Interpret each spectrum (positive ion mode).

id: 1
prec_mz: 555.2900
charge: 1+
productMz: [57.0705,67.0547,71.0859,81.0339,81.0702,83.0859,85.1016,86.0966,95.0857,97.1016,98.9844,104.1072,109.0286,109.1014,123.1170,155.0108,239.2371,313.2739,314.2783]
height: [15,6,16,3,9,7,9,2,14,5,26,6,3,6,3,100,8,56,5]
ann: ["C4H9+","C5H7+","C5H11+",null,"C6H9+","C6H11+","C6H13+",null,"C7H11+","C7H13+","H4O4P+",null,null,"C8H13+",null,"C3H8O5P+","C16H31O+","C19H37O3+",null]
-> Tentatively the lipid LPI 16:0 (C25H49O12P, [M+H-H2O]+). Observed at 371 s.

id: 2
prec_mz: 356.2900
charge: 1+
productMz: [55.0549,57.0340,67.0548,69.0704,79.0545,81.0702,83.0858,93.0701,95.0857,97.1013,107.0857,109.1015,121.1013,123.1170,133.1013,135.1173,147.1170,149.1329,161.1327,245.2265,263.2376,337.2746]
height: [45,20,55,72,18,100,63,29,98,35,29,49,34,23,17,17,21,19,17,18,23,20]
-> Formula candidates: C19H38N3O3+, score 0.64. The first would be C19H37N3O3 as [M+H]+. Assuming C19H38N3O3+: fragments: 263.2376 C18H31O+, 245.2265 C18H29+, 161.1327 C12H17+, 149.1329 C11H17+, 147.1170 C11H15+, 135.1173 C10H15+, 133.1013 C10H13+, 123.1170 C9H15+, 121.1013 C9H13+, 109.1015 C8H13+, 107.0857 C8H11+, 97.1013 C7H13+, 95.0857 C7H11+, 93.0701 C7H9+, 83.0858 C6H11+, 81.0702 C6H9+, 79.0545 C6H7+, 69.0704 C5H9+, 67.0548 C5H7+, 57.0340 C3H5O+, 55.0549 C4H7+. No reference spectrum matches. Observed at 358 s.

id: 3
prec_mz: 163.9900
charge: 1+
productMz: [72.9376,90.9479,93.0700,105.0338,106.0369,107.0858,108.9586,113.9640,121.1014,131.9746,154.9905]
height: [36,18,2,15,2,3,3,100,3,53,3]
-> Likely inorganic or metal-containing ion. Observed at 392 s.

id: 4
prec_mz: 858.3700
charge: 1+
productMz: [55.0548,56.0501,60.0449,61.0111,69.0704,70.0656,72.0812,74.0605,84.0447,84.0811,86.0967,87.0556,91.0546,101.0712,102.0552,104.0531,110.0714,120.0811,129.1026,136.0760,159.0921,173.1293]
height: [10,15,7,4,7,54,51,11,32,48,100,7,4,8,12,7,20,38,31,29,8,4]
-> Small ions: 159.0921 C10H11N2+, 136.0760 C8H10NO+, 129.1026 C6H13N2O+, 120.0811 C8H10N+, 110.0714 C5H8N3+, 102.0552 C4H8NO2+, 101.0712 C4H9N2O+, 87.0556 C3H7N2O+, 86.0967 C5H12N+, 84.0811 C5H10N+, 84.0447 C4H6NO+, 74.0605 C3H8NO+, 72.0812 C4H10N+, 70.0656 C4H8N+, 69.0704 C5H9+, 60.0449 C2H6NO+, 56.0501 C3H6N+, 55.0548 C4H7+. Often a marker: 136.0760 (tyrosine immonium), 120.0811 (phenylalanine immonium), 110.0714 (histidine immonium); isomers are possible. Formula: undetermined. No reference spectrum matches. Observed at 308 s.

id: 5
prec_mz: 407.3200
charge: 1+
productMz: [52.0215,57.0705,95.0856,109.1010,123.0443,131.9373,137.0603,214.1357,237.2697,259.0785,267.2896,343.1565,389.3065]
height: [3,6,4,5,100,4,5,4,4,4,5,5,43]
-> Small ions: 137.0603 C8H9O2+, 123.0443 C7H7O2+, 109.1010 C8H13+, 57.0705 C4H9+. Formula: undetermined. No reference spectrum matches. Observed at 387 s.

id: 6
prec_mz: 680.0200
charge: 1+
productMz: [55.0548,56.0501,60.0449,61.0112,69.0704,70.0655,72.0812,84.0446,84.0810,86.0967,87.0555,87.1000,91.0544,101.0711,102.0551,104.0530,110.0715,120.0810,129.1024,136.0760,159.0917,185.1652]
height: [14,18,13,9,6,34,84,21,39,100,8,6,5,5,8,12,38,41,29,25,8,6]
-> Small ions: 159.0917 C10H11N2+, 136.0760 C8H10NO+, 129.1024 C6H13N2O+, 120.0810 C8H10N+, 110.0715 C5H8N3+, 102.0551 C4H8NO2+, 101.0711 C4H9N2O+, 87.0555 C3H7N2O+, 86.0967 C5H12N+, 84.0810 C5H10N+, 84.0446 C4H6NO+, 72.0812 C4H10N+, 70.0655 C4H8N+, 69.0704 C5H9+, 60.0449 C2H6NO+, 56.0501 C3H6N+, 55.0548 C4H7+. Often a marker: 136.0760 (tyrosine immonium), 120.0810 (phenylalanine immonium), 110.0715 (histidine immonium); isomers are possible. Formula: undetermined. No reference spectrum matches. Observed at 280 s.

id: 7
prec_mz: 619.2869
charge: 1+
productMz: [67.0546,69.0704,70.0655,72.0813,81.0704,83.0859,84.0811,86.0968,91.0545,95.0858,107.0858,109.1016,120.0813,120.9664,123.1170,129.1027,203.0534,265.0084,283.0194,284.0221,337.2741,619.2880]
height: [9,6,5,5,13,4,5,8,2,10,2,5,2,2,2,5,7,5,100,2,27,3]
ann: ["C5H7+","C5H9+",null,null,"C6H9+","C6H11+",null,null,null,"C7H11+",null,"C8H13+",null,null,null,null,"C6H12NaO6+","C6H11NaO8P+","C6H13NaO9P+",null,"C21H37O3+","C27H49NaO12P+ (precursor)"]
-> Probably LPI 18:2, C27H49O12P, as [M+Na]+. Observed at 351 s.

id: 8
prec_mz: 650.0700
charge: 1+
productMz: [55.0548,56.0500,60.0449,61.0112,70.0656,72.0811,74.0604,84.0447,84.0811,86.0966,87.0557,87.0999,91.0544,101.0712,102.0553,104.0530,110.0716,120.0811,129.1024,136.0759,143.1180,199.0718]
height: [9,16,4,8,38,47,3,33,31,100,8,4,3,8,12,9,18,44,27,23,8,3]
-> Small ions: 143.1180 C7H15N2O+, 136.0759 C8H10NO+, 129.1024 C6H13N2O+, 120.0811 C8H10N+, 110.0716 C5H8N3+, 102.0553 C4H8NO2+, 101.0712 C4H9N2O+, 87.0557 C3H7N2O+, 86.0966 C5H12N+, 84.0811 C5H10N+, 84.0447 C4H6NO+, 72.0811 C4H10N+, 70.0656 C4H8N+, 56.0500 C3H6N+, 55.0548 C4H7+. Often a marker: 136.0759 (tyrosine immonium), 120.0811 (phenylalanine immonium), 110.0716 (histidine immonium); isomers are possible. Formula: undetermined. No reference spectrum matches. Observed at 313 s.

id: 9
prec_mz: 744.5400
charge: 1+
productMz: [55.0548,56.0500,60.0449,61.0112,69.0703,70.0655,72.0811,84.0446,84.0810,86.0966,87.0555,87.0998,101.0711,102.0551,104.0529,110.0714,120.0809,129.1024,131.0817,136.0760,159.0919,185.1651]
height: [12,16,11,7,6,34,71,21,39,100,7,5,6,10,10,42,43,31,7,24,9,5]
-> Small ions: 159.0919 C10H11N2+, 136.0760 C8H10NO+, 131.0817 C5H11N2O2+, 129.1024 C6H13N2O+, 120.0809 C8H10N+, 110.0714 C5H8N3+, 102.0551 C4H8NO2+, 101.0711 C4H9N2O+, 87.0555 C3H7N2O+, 86.0966 C5H12N+, 84.0810 C5H10N+, 84.0446 C4H6NO+, 72.0811 C4H10N+, 70.0655 C4H8N+, 69.0703 C5H9+, 60.0449 C2H6NO+, 56.0500 C3H6N+, 55.0548 C4H7+. Often a marker: 136.0760 (tyrosine immonium), 120.0809 (phenylalanine immonium), 110.0714 (histidine immonium); isomers are possible. Formula: undetermined. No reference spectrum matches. Observed at 276 s.

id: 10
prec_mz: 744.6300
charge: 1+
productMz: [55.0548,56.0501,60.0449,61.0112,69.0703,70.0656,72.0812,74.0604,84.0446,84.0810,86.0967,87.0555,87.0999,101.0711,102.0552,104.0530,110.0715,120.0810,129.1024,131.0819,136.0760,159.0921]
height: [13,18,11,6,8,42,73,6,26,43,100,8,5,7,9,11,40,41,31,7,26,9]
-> Small ions: 159.0921 C10H11N2+, 136.0760 C8H10NO+, 131.0819 C5H11N2O2+, 129.1024 C6H13N2O+, 120.0810 C8H10N+, 110.0715 C5H8N3+, 102.0552 C4H8NO2+, 101.0711 C4H9N2O+, 87.0555 C3H7N2O+, 86.0967 C5H12N+, 84.0810 C5H10N+, 84.0446 C4H6NO+, 74.0604 C3H8NO+, 72.0812 C4H10N+, 70.0656 C4H8N+, 69.0703 C5H9+, 60.0449 C2H6NO+, 56.0501 C3H6N+, 55.0548 C4H7+. Often a marker: 136.0760 (tyrosine immonium), 120.0810 (phenylalanine immonium), 110.0715 (histidine immonium); isomers are possible. Formula: undetermined. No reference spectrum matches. Observed at 282 s.

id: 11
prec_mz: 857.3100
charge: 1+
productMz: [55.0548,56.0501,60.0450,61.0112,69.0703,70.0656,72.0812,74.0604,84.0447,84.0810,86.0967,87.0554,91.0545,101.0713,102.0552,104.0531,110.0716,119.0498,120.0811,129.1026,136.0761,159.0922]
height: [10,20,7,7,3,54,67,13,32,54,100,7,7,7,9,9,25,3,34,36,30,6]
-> Small ions: 159.0922 C10H11N2+, 136.0761 C8H10NO+, 129.1026 C6H13N2O+, 120.0811 C8H10N+, 110.0716 C5H8N3+, 102.0552 C4H8NO2+, 101.0713 C4H9N2O+, 91.0545 C7H7+, 87.0554 C3H7N2O+, 86.0967 C5H12N+, 84.0810 C5H10N+, 84.0447 C4H6NO+, 74.0604 C3H8NO+, 72.0812 C4H10N+, 70.0656 C4H8N+, 60.0450 C2H6NO+, 56.0501 C3H6N+, 55.0548 C4H7+. Often a marker: 136.0761 (tyrosine immonium), 120.0811 (phenylalanine immonium), 110.0716 (histidine immonium); isomers are possible. Formula: undetermined. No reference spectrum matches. Observed at 338 s.

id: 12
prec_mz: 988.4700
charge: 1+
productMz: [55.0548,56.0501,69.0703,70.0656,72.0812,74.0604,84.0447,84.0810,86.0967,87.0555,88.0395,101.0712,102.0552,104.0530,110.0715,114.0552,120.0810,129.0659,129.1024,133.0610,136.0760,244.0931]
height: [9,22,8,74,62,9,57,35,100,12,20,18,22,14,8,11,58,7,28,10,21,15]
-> Small ions: 136.0760 C8H10NO+, 129.1024 C6H13N2O+, 129.0659 C5H9N2O2+, 120.0810 C8H10N+, 114.0552 C5H8NO2+, 110.0715 C5H8N3+, 102.0552 C4H8NO2+, 101.0712 C4H9N2O+, 88.0395 C3H6NO2+, 87.0555 C3H7N2O+, 86.0967 C5H12N+, 84.0810 C5H10N+, 84.0447 C4H6NO+, 74.0604 C3H8NO+, 72.0812 C4H10N+, 70.0656 C4H8N+, 69.0703 C5H9+, 56.0501 C3H6N+, 55.0548 C4H7+. Often a marker: 136.0760 (tyrosine immonium), 120.0810 (phenylalanine immonium), 86.0967 (leucine or isoleucine immonium); isomers are possible. Formula: undetermined. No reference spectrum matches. Observed at 283 s.

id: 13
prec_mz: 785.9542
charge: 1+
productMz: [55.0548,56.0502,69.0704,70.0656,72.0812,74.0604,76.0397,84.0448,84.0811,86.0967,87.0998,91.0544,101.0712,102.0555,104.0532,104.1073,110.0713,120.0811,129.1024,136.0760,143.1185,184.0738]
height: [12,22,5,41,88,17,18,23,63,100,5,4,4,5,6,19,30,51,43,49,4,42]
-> Small ions: 136.0760 C8H10NO+, 129.1024 C6H13N2O+, 120.0811 C8H10N+, 110.0713 C5H8N3+, 104.1073 C5H14NO+, 86.0967 C5H12N+, 84.0811 C5H10N+, 84.0448 C4H6NO+, 76.0397 C2H6NO2+, 74.0604 C3H8NO+, 72.0812 C4H10N+, 70.0656 C4H8N+, 69.0704 C5H9+, 56.0502 C3H6N+, 55.0548 C4H7+. Often a marker: 136.0760 (tyrosine immonium), 120.0811 (phenylalanine immonium), 110.0713 (histidine immonium); isomers are possible. Formula: undetermined. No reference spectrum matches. Observed at 361 s.

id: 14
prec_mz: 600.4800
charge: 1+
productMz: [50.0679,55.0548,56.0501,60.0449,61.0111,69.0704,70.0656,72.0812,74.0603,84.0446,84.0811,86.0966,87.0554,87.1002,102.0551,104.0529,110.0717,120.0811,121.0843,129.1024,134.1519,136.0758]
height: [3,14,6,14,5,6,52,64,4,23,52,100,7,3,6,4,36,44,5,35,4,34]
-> Small ions: 136.0758 C8H10NO+, 129.1024 C6H13N2O+, 120.0811 C8H10N+, 110.0717 C5H8N3+, 102.0551 C4H8NO2+, 87.0554 C3H7N2O+, 86.0966 C5H12N+, 84.0811 C5H10N+, 84.0446 C4H6NO+, 72.0812 C4H10N+, 70.0656 C4H8N+, 69.0704 C5H9+, 60.0449 C2H6NO+, 56.0501 C3H6N+, 55.0548 C4H7+. Often a marker: 136.0758 (tyrosine immonium), 120.0811 (phenylalanine immonium), 110.0717 (histidine immonium); isomers are possible. Formula: undetermined. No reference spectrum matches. Observed at 283 s.

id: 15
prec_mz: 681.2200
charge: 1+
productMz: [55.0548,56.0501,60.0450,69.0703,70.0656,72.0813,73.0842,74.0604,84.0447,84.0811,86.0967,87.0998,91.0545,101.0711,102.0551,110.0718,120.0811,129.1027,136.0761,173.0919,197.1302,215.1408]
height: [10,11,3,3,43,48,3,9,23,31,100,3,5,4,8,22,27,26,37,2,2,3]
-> Small ions: 136.0761 C8H10NO+, 129.1027 C6H13N2O+, 120.0811 C8H10N+, 102.0551 C4H8NO2+, 86.0967 C5H12N+, 84.0811 C5H10N+, 84.0447 C4H6NO+, 74.0604 C3H8NO+, 72.0813 C4H10N+, 70.0656 C4H8N+, 56.0501 C3H6N+, 55.0548 C4H7+. Often a marker: 136.0761 (tyrosine immonium), 120.0811 (phenylalanine immonium), 86.0967 (leucine or isoleucine immonium); isomers are possible. Formula: undetermined. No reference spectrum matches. Observed at 325 s.

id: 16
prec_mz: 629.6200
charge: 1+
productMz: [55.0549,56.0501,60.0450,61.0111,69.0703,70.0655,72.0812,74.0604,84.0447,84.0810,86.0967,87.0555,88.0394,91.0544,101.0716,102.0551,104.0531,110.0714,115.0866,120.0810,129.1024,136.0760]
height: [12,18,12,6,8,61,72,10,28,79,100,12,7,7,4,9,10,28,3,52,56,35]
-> Small ions: 136.0760 C8H10NO+, 129.1024 C6H13N2O+, 120.0810 C8H10N+, 110.0714 C5H8N3+, 102.0551 C4H8NO2+, 91.0544 C7H7+, 88.0394 C3H6NO2+, 87.0555 C3H7N2O+, 86.0967 C5H12N+, 84.0810 C5H10N+, 84.0447 C4H6NO+, 74.0604 C3H8NO+, 72.0812 C4H10N+, 70.0655 C4H8N+, 69.0703 C5H9+, 60.0450 C2H6NO+, 56.0501 C3H6N+, 55.0549 C4H7+. Often a marker: 136.0760 (tyrosine immonium), 120.0810 (phenylalanine immonium), 110.0714 (histidine immonium); isomers are possible. Formula candidates: C38H81N2O4+, score 0.24. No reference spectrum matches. Observed at 271 s.

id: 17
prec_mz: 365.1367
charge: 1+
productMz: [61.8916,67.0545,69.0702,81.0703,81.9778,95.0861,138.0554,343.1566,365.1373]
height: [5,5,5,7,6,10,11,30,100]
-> Ion formula probably C20H22NaO5+. A better scan would help confirm this. Observed at 390 s.

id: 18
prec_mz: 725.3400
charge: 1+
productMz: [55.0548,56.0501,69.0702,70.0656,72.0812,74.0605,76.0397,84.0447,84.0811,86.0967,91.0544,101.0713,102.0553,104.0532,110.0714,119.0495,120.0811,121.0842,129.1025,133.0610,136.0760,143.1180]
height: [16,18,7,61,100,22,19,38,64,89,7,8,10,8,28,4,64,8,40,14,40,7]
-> Small ions: 143.1180 C7H15N2O+, 136.0760 C8H10NO+, 129.1025 C6H13N2O+, 120.0811 C8H10N+, 110.0714 C5H8N3+, 102.0553 C4H8NO2+, 101.0713 C4H9N2O+, 91.0544 C7H7+, 86.0967 C5H12N+, 84.0811 C5H10N+, 84.0447 C4H6NO+, 76.0397 C2H6NO2+, 74.0605 C3H8NO+, 72.0812 C4H10N+, 70.0656 C4H8N+, 69.0702 C5H9+, 56.0501 C3H6N+, 55.0548 C4H7+. Often a marker: 136.0760 (tyrosine immonium), 120.0811 (phenylalanine immonium), 110.0714 (histidine immonium); isomers are possible. Formula: undetermined. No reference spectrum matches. Observed at 325 s.

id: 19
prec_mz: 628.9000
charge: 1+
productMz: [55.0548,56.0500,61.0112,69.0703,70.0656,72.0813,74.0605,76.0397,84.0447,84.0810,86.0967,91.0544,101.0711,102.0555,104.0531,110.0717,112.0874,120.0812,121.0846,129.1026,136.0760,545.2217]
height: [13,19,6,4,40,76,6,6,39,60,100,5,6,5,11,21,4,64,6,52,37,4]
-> Small ions: 136.0760 C8H10NO+, 129.1026 C6H13N2O+, 120.0812 C8H10N+, 110.0717 C5H8N3+, 102.0555 C4H8NO2+, 101.0711 C4H9N2O+, 91.0544 C7H7+, 86.0967 C5H12N+, 84.0810 C5H10N+, 84.0447 C4H6NO+, 76.0397 C2H6NO2+, 74.0605 C3H8NO+, 72.0813 C4H10N+, 70.0656 C4H8N+, 56.0500 C3H6N+, 55.0548 C4H7+. Often a marker: 136.0760 (tyrosine immonium), 120.0812 (phenylalanine immonium), 110.0717 (histidine immonium); isomers are possible. Formula: undetermined. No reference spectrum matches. Observed at 335 s.

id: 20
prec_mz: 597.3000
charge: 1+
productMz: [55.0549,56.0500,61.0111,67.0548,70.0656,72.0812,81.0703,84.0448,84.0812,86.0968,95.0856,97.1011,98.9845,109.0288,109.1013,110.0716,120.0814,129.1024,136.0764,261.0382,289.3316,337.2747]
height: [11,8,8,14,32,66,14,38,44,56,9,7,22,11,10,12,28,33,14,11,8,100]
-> Small ions: 136.0764 C8H10NO+, 129.1024 C6H13N2O+, 120.0814 C8H10N+, 110.0716 C5H8N3+, 109.1013 C8H13+, 109.0288 C6H5O2+, 97.1011 C7H13+, 95.0856 C7H11+, 86.0968 C5H12N+, 84.0812 C5H10N+, 84.0448 C4H6NO+, 81.0703 C6H9+, 72.0812 C4H10N+, 70.0656 C4H8N+, 67.0548 C5H7+, 56.0500 C3H6N+, 55.0549 C4H7+. Often a marker: 120.0814 (phenylalanine immonium), 86.0968 (leucine or isoleucine immonium), 84.0812 (lysine or pipecolate immonium); isomers are possible. Formula candidates: C33H45N2O6S+, score 0.10. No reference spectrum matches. Observed at 352 s.

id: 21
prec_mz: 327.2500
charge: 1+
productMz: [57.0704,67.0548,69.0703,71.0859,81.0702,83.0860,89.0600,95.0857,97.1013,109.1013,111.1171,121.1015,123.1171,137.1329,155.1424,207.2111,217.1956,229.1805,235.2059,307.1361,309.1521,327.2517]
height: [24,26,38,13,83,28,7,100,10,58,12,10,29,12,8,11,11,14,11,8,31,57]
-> Small ions: 123.1171 C9H15+, 121.1015 C9H13+, 111.1171 C8H15+, 109.1013 C8H13+, 97.1013 C7H13+, 95.0857 C7H11+, 89.0600 C4H9O2+, 83.0860 C6H11+, 81.0702 C6H9+, 71.0859 C5H11+, 69.0703 C5H9+, 67.0548 C5H7+, 57.0704 C4H9+. Formula: undetermined. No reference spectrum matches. Observed at 367 s.

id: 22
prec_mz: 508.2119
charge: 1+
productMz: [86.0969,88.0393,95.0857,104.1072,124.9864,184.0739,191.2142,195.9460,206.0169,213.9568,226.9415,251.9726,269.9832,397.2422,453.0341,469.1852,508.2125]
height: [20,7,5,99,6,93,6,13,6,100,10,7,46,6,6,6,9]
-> Small ions: 104.1072 C5H14NO+, 95.0857 C7H11+, 88.0393 C3H6NO2+, 86.0969 C5H12N+. Often a marker: 104.1072 (choline); isomers are possible. Formula candidates: C18H35N3NaO12+, score 0.34. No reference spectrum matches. Observed at 371 s.

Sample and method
Sample origin: Mus musculus
Mass spectrometer: Q Exactive
Study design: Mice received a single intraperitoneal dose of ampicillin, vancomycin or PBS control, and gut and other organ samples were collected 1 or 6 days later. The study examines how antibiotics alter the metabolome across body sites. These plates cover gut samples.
Material: jejunum
Method: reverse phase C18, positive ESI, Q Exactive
Extract: methanol-water (1:1)
Title: ABX 3D Mouse Plates 1-16
